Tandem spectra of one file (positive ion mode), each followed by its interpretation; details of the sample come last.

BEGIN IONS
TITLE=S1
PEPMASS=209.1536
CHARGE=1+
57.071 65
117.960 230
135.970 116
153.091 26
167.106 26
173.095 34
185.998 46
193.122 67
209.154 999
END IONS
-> Ion formula probably C13H21O2+. This ion alone may not settle the call. RT = 623 s

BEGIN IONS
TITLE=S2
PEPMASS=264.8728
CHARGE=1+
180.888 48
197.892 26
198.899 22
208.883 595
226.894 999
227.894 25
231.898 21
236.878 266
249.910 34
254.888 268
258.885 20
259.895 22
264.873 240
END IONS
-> Likely inorganic or metal-containing ion. (p = 0.80). RT = 849 s

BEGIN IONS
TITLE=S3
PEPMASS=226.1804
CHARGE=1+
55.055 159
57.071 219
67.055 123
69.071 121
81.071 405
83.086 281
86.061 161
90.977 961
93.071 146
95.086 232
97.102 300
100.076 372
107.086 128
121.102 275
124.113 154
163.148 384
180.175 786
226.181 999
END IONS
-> The ion is C13H24NO2+. (p = 1.00). RT = 133 s.
Peaks: 55.055 = C4H7+; 57.071 = C4H9+; 67.055 = C5H7+; 69.071 = C5H9+; 81.071 = C6H9+; 83.086 = C6H11+; 86.061 = C4H8NO+; 93.071 = C7H9+; 95.086 = C7H11+; 97.102 = C7H13+; 100.076 = C5H10NO+; 107.086 = C8H11+; 121.102 = C9H13+; 124.113 = C8H14N+; 163.148 = C12H19+ (loss of CH5NO2); 180.175 = C12H22N+ (loss of CH2O2); 226.181 = precursor

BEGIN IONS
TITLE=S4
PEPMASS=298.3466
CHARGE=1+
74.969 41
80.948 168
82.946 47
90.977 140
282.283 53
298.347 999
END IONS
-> Ion formula probably C20H44N+. RT = 359 s

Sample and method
Source given for the study: Rattus norvegicus
Instrument: Q Exactive
Method: wash method
Project: ONR Primary - Stool and Plasma
Tags: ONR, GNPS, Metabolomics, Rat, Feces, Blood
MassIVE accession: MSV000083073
